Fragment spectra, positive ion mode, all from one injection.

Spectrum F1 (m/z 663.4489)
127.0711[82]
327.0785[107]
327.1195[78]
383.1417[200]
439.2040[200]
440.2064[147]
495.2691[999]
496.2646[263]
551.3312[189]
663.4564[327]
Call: Tentative composition C42H64O4P+. tR 23.3 min.

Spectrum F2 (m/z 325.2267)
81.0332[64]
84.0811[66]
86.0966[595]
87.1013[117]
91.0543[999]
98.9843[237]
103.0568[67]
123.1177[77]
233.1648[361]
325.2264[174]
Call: [M]+ of C21H29N2O, probably Denatonium, CC[N+](CC)(CC(=O)Nc1c(C)cccc1C)Cc1ccccc1. Likely class: Carboxylic acids and derivatives. tR 23.4 min.
Ranked candidates for C21H29N2O [M]+: Denatonium, CC[N+](CC)(CC(=O)Nc1c(C)cccc1C)Cc1ccccc1 (0.85); other (0.15)
Peak formulas, by exact mass: 325.2264 C21H29N2O+ (precursor); 233.1648 C14H21N2O+ loss of C7H8; 123.1177 C9H15+; 91.0543 C7H7+ benzyl/tropylium; 86.0966 C5H12N+; 84.0811 C5H10N+; 81.0332 C5H5O+

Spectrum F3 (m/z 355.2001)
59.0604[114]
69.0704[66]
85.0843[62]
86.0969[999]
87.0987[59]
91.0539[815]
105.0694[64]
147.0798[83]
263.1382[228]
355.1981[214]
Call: The ion is C21H27N2O3+. A better scan would help confirm this. tR 23.7 min.
Peak formulas, by exact mass: 355.1981 C21H27N2O3+ (precursor); 263.1382 C14H19N2O3+ loss of C7H8; 147.0798 C10H11O+; 105.0694 C8H9+; 91.0539 C7H7+; 86.0969 C5H12N+; 69.0704 C5H9+; 59.0604 C2H7N2+

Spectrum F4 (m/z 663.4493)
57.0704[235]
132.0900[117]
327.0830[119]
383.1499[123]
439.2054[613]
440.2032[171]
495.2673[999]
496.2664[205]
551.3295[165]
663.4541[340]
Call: Likely formula C42H63O4P ([M+H]+, ion C42H64O4P+). Likely class: Organic phosphoric acids and derivatives. tR 23.7 min.
Ranked candidates for C42H63O4P [M+H]+: Tris(2,4-di-tert-butylphenyl)phosphate, CC(C)(C)c1ccc(OP(=O)(Oc2ccc(C(C)(C)C)cc2C(C)(C)C)Oc2ccc(C(C)(C)C)cc2C(C)(C)C)c(C(C)(C)C)c1 (0.14); tris(2,6-ditert-butylphenyl) phosphate, CC(C)(C)c1cccc(C(C)(C)C)c1OP(=O)(Oc1c(C(C)(C)C)cccc1C(C)(C)C)Oc1c(C(C)(C)C)cccc1C(C)(C)C (0.07); tris(2,3-ditert-butylphenyl) phosphate, CC(C)(C)c1cccc(OP(=O)(Oc2cccc(C(C)(C)C)c2C(C)(C)C)Oc2cccc(C(C)(C)C)c2C(C)(C)C)c1C(C)(C)C (0.05); other (0.74)
Peak formulas, by exact mass: 663.4541 C42H64O4P+ (precursor); 551.3295 C34H48O4P+ loss of C8H16; 495.2673 C30H40O4P+ loss of C12H24; 439.2054 C26H32O4P+; 57.0704 C4H9+

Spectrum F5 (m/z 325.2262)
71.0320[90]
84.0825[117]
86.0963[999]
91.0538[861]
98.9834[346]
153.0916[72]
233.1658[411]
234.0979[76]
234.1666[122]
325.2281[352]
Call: [M]+ of C21H29N2O, probably Denatonium, CC[N+](CC)(CC(=O)Nc1c(C)cccc1C)Cc1ccccc1. Likely class: Carboxylic acids and derivatives. tR 23.8 min.
Ranked candidates for C21H29N2O [M]+: Denatonium, CC[N+](CC)(CC(=O)Nc1c(C)cccc1C)Cc1ccccc1 (0.86); other (0.14)
Peak formulas, by exact mass: 325.2281 C21H29N2O+ (precursor); 233.1658 C14H21N2O+ loss of C7H8; 91.0538 C7H7+ benzyl/tropylium; 86.0963 C5H12N+

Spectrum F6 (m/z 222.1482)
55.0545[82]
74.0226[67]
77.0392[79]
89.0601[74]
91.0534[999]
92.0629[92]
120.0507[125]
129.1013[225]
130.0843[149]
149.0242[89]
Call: Tentative composition C13H20NO2+. tR 23.9 min.
Peak formulas, by exact mass: 91.0534 C7H7+ loss of C6H13NO2; 77.0392 C6H5+ loss of C7H15NO2; 55.0545 C4H7+ loss of C9H13NO2

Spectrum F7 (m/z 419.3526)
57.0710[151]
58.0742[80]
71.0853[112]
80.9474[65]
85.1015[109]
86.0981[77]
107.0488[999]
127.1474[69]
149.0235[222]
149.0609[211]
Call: Small ions: 85.1015 C6H13+, 71.0853 C5H11+. tR 24.0 min.

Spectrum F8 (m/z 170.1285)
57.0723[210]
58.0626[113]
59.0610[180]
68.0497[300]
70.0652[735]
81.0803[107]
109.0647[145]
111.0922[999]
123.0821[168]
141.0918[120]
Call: Likely formula C8H15N3O ([M+H]+, ion C8H16N3O+). A better scan would help confirm this. tR 24.2 min.
Ranked candidates for C8H15N3O [M+H]+: N-[(1-methylpiperidin-4-ylidene)amino]acetamide, CC(=O)NN=C1CCN(C)CC1 (0.11); (3-ethylpent-3-en-2-ylideneamino)urea, CC=C(CC)C(C)=NNC(N)=O (0.06); 1-(3-amino-3,8-diazabicyclo[3.2.1]octan-8-yl)ethanone, CC(=O)N1C2CCC1CN(N)C2 (0.06); other (0.77)
Peak formulas, by exact mass: 111.0922 C6H11N2+ loss of C2H5NO; 109.0647 C7H9O+ loss of CH7N3; 70.0652 C4H8N+ loss of C4H8N2O; 68.0497 C4H6N+ loss of C4H10N2O; 59.0610 C2H7N2+ loss of C6H9NO

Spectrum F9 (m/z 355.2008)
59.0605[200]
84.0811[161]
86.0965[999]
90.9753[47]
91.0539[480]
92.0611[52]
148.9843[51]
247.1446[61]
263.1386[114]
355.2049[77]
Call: Small ions: 91.0539 C7H7+, 86.0965 C5H12N+, 84.0811 C5H10N+, 59.0605 C2H7N2+. Commonly read as 91.0539 (benzyl or tropylium), 86.0965 (leucine or isoleucine immonium), 84.0811 (lysine or pipecolate immonium), though other structures fit. Formula candidates: C21H27N2O3+ (score 0.34, explains 56%). tR 24.4 min.

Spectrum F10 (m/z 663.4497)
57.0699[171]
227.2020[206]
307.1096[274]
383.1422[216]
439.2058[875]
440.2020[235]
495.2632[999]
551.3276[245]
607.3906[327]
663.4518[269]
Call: Likely formula C42H63O4P ([M+H]+, ion C42H64O4P+). tR 24.4 min.

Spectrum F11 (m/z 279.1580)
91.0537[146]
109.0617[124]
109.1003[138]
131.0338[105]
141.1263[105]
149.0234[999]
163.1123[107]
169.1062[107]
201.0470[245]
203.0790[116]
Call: Likely formula C16H22O4 ([M+H]+, ion C16H23O4+). Likely class: Benzene and substituted derivatives. tR 24.4 min.
Ranked candidates for C16H22O4 [M+H]+: Dibutyl phthalate, CCCCOC(=O)c1ccccc1C(=O)OCCCC (0.22); Diisobutyl phthalate, CC(C)COC(=O)c1ccccc1C(=O)OCC(C)C (0.06); Octyl hydrogen phthalate, CCCCCCCCOC(=O)c1ccccc1C(=O)O (0.05); 1-O-ethyl 2-O-(2-ethylbutyl) benzene-1,2-dicarboxylate, CCOC(=O)c1ccccc1C(=O)OCC(CC)CC (in silico) (0.03); other (0.64)
Peak formulas, by exact mass: 163.1123 C11H15O+ loss of C5H8O3; 149.0234 C8H5O3+ loss of C8H18O; 131.0338 C5H7O4+ loss of C11H16; 109.1003 C8H13+ loss of C8H10O4; 91.0537 C7H7+ loss of C9H16O4

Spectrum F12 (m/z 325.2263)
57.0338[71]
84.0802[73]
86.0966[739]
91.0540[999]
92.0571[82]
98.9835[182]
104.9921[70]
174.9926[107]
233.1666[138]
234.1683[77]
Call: [M]+ of C21H29N2O, probably Denatonium, CC[N+](CC)(CC(=O)Nc1c(C)cccc1C)Cc1ccccc1. Likely class: Carboxylic acids and derivatives. tR 24.5 min.
Ranked candidates for C21H29N2O [M]+: Denatonium, CC[N+](CC)(CC(=O)Nc1c(C)cccc1C)Cc1ccccc1 (0.86); other (0.14)
Peak formulas, by exact mass: 91.0540 C7H7+ benzyl/tropylium; 86.0966 C5H12N+; 84.0802 C5H10N+; 57.0338 C3H5O+

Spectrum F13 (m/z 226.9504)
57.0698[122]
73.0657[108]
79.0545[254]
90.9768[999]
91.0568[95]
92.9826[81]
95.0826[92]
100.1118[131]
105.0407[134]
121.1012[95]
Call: Unassigned. tR 24.8 min.

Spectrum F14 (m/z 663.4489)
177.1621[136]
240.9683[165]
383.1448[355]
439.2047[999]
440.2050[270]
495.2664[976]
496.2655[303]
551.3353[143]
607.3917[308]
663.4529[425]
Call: Tentatively Tris(2,4-di-tert-butylphenyl)phosphate, CC(C)(C)c1ccc(OP(=O)(Oc2ccc(C(C)(C)C)cc2C(C)(C)C)Oc2ccc(C(C)(C)C)cc2C(C)(C)C)c(C(C)(C)C)c1 or a related isomer (C42H63O4P, [M+H]+). Likely class: Organic phosphoric acids and derivatives. tR 24.8 min.
Ranked candidates for C42H63O4P [M+H]+: Tris(2,4-di-tert-butylphenyl)phosphate, CC(C)(C)c1ccc(OP(=O)(Oc2ccc(C(C)(C)C)cc2C(C)(C)C)Oc2ccc(C(C)(C)C)cc2C(C)(C)C)c(C(C)(C)C)c1 (0.22); other (0.78)
Peak formulas, by exact mass: 663.4529 C42H64O4P+ (precursor); 607.3917 C38H56O4P+ loss of C4H8; 495.2664 C30H40O4P+ loss of C12H24; 439.2047 C26H32O4P+

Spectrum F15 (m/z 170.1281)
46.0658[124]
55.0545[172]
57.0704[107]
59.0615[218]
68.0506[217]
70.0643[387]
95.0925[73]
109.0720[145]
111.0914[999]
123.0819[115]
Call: Likely formula C8H15N3O ([M+H]+, ion C8H16N3O+). Likely class: Carboxylic acids and derivatives. tR 24.9 min.
Ranked candidates for C8H15N3O [M+H]+: N-[(1-methylpiperidin-4-ylidene)amino]acetamide, CC(=O)NN=C1CCN(C)CC1 (0.04); 3-(3-cyanopropylamino)butanamide, CC(CC(N)=O)NCCCC#N (0.03); N-[(1,2-dimethyl-3H-pyrazol-4-yl)methyl]acetamide, CC(=O)NCC1=CN(C)N(C)C1 (0.03); other (0.90)
Peak formulas, by exact mass: 111.0914 C6H11N2+ loss of C2H5NO; 70.0643 C4H8N+ loss of C4H8N2O; 57.0704 C4H9+ loss of C4H7N3O; 55.0545 C4H7+ loss of C4H9N3O; 46.0658 C2H8N+ loss of C6H8N2O

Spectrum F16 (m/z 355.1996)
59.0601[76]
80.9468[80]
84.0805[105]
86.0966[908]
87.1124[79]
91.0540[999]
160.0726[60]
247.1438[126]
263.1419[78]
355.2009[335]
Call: Formula candidates: C21H27N2O3+ (score 0.66, explains 56%). If right, neutral C21H26N2O3, [M+H]+. Assuming C21H27N2O3+: main product ions: 247.1438 C14H19N2O2+, 91.0540 C7H7+, 86.0966 C5H12N+, 84.0805 C5H10N+, 59.0601 C2H7N2+. tR 25.0 min.

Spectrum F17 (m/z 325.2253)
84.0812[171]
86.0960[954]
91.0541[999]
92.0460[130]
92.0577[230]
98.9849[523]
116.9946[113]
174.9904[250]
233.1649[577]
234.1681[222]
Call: [M]+ of C21H29N2O, probably Denatonium, CC[N+](CC)(CC(=O)Nc1c(C)cccc1C)Cc1ccccc1. Likely class: Carboxylic acids and derivatives. A better scan would help confirm this. tR 25.4 min.
Ranked candidates for C21H29N2O [M]+: Denatonium, CC[N+](CC)(CC(=O)Nc1c(C)cccc1C)Cc1ccccc1 (0.78); other (0.22)
Peak formulas, by exact mass: 233.1649 C14H21N2O+ loss of C7H8; 91.0541 C7H7+ benzyl/tropylium; 86.0960 C5H12N+; 84.0812 C5H10N+

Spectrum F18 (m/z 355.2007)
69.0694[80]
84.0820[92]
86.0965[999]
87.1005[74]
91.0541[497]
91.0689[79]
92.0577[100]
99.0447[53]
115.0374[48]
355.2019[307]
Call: Small ions: 99.0447 C5H7O2+, 91.0541 C7H7+, 86.0965 C5H12N+, 69.0694 C5H9+. Commonly read as 91.0541 (benzyl or tropylium), 86.0965 (leucine or isoleucine immonium), though other structures fit. tR 25.5 min.

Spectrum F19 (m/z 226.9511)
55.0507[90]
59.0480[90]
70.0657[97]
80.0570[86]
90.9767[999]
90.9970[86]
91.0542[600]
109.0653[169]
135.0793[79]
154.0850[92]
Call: Unassigned. tR 25.6 min.

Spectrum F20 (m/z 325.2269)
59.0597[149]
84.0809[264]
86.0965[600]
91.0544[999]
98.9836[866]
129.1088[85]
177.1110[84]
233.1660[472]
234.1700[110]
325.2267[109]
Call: [M]+ of C21H29N2O, probably Denatonium, CC[N+](CC)(CC(=O)Nc1c(C)cccc1C)Cc1ccccc1. Likely class: Carboxylic acids and derivatives. tR 25.8 min.
Ranked candidates for C21H29N2O [M]+: Denatonium, CC[N+](CC)(CC(=O)Nc1c(C)cccc1C)Cc1ccccc1 (0.87); other (0.13)
Peak formulas, by exact mass: 325.2267 C21H29N2O+ (precursor); 233.1660 C14H21N2O+ loss of C7H8; 91.0544 C7H7+ benzyl/tropylium; 86.0965 C5H12N+; 84.0809 C5H10N+; 59.0597 C2H7N2+

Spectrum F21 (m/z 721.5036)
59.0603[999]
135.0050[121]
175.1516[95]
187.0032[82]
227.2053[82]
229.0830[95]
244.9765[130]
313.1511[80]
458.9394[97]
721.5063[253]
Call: Small ions: 59.0603 C2H7N2+. tR 25.8 min.

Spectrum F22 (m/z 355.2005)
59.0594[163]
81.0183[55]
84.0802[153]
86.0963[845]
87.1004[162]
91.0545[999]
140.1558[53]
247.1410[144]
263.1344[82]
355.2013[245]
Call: Small ions: 91.0545 C7H7+, 86.0963 C5H12N+, 84.0802 C5H10N+. Commonly read as 91.0545 (benzyl or tropylium), 86.0963 (leucine or isoleucine immonium), 84.0802 (lysine or pipecolate immonium), though other structures fit. Formula candidates: C21H27N2O3+ (score 0.47, explains 48%). tR 25.9 min.

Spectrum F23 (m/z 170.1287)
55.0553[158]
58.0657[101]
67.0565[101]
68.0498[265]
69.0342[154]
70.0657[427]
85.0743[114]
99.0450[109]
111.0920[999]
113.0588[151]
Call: Likely formula C8H15N3O ([M+H]+, ion C8H16N3O+). A better scan would help confirm this. tR 26.0 min.
Peak formulas, by exact mass: 111.0920 C6H11N2+ loss of C2H5NO; 70.0657 C4H8N+ loss of C4H8N2O; 69.0342 C4H5O+ loss of C4H11N3; 68.0498 C4H6N+ loss of C4H10N2O; 58.0657 C3H8N+ loss of C5H8N2O

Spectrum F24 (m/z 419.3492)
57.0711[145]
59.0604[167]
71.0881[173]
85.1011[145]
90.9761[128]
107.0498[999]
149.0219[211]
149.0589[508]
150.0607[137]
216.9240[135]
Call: Likely formula C27H46O3 ([M+H]+, ion C27H47O3+). A better scan would help confirm this. tR 26.3 min.
Ranked candidates for C27H46O3 [M+H]+: octadecyl 3-(4-hydroxyphenyl)propanoate, CCCCCCCCCCCCCCCCCCOC(=O)CCc1ccc(O)cc1 (0.30); 3-(4-octadecoxyphenyl)propanoic acid, CCCCCCCCCCCCCCCCCCOc1ccc(CCC(=O)O)cc1 (0.03); other (0.67)
Peak formulas, by exact mass: 149.0589 C9H9O2+; 107.0498 C7H7O+; 85.1011 C6H13+

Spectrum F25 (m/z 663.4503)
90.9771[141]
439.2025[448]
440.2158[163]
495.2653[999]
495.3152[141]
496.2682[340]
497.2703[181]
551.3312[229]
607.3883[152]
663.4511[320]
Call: Likely formula C42H63O4P ([M+H]+, ion C42H64O4P+). Likely class: Organic phosphoric acids and derivatives. tR 26.3 min.
Ranked candidates for C42H63O4P [M+H]+: Tris(2,4-di-tert-butylphenyl)phosphate, CC(C)(C)c1ccc(OP(=O)(Oc2ccc(C(C)(C)C)cc2C(C)(C)C)Oc2ccc(C(C)(C)C)cc2C(C)(C)C)c(C(C)(C)C)c1 (0.32); tris(2,6-ditert-butylphenyl) phosphate, CC(C)(C)c1cccc(C(C)(C)C)c1OP(=O)(Oc1c(C(C)(C)C)cccc1C(C)(C)C)Oc1c(C(C)(C)C)cccc1C(C)(C)C (0.03); other (0.65)
Peak formulas, by exact mass: 663.4511 C42H64O4P+ (precursor); 551.3312 C34H48O4P+ loss of C8H16; 495.2653 C30H40O4P+ loss of C12H24; 439.2025 C26H32O4P+

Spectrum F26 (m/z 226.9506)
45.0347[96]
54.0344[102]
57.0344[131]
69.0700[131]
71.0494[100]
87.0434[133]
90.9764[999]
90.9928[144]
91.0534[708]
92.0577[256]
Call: Unassigned. tR 26.5 min.

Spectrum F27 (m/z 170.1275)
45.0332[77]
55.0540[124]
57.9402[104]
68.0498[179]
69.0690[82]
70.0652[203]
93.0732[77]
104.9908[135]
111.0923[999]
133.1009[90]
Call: Likely formula C8H15N3O ([M+H]+, ion C8H16N3O+). A better scan would help confirm this. tR 26.6 min.
Peak formulas, by exact mass: 111.0923 C6H11N2+ loss of C2H5NO; 70.0652 C4H8N+ loss of C4H8N2O; 69.0690 C5H9+ loss of C3H7N3O; 68.0498 C4H6N+ loss of C4H10N2O; 55.0540 C4H7+ loss of C4H9N3O; 45.0332 C2H5O+ loss of C6H11N3

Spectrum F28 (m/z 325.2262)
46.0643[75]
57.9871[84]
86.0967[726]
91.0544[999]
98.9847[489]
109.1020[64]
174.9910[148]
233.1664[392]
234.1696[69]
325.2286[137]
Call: [M]+ of C21H29N2O, probably Denatonium, CC[N+](CC)(CC(=O)Nc1c(C)cccc1C)Cc1ccccc1. Likely class: Carboxylic acids and derivatives. A better scan would help confirm this. tR 26.7 min.
Ranked candidates for C21H29N2O [M]+: Denatonium, CC[N+](CC)(CC(=O)Nc1c(C)cccc1C)Cc1ccccc1 (0.84); other (0.16)
Peak formulas, by exact mass: 325.2286 C21H29N2O+ (precursor); 109.1020 C8H13+; 91.0544 C7H7+ benzyl/tropylium; 86.0967 C5H12N+; 46.0643 C2H8N+

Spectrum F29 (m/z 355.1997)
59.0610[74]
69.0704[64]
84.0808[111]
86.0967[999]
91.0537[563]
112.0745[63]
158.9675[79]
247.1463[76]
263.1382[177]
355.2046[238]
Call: Formula candidates: C21H27N2O3+ (score 0.79, explains 57%). If right, neutral C21H26N2O3, [M+H]+. Assuming C21H27N2O3+: peaks explained: 263.1382 C14H19N2O3+, 91.0537 C7H7+, 86.0967 C5H12N+, 84.0808 C5H10N+, 69.0704 C5H9+, 59.0610 C2H7N2+. tR 26.8 min.

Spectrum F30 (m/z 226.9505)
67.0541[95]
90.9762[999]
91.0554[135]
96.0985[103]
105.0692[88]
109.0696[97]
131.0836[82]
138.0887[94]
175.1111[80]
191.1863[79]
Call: Unassigned. tR 26.9 min.

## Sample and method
Instrument: Bruker Daltonics maXis series
Method: diluted 1:10 injection, positive mode
Run type: pooled QC
Dataset: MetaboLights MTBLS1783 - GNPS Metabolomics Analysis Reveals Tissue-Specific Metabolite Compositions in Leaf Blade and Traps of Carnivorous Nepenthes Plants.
